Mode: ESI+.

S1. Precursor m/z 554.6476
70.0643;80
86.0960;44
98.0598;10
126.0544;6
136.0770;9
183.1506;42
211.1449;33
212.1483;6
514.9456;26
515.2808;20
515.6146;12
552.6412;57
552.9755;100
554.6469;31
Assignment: By mass alone: 136.0770 C8H10NO+, 86.0960 C5H12N+. Possible markers: 86.0960 (leucine or isoleucine immonium). No confident formula. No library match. Elutes at 8.0 min.

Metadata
Source: Burkholderia
Instrument: impact
This injection: time: 48 h; extract: solid-phase extraction; medium: LB; strain: Burkholderia thailandensis E264
Project: Burkholderia trimethoprim LB
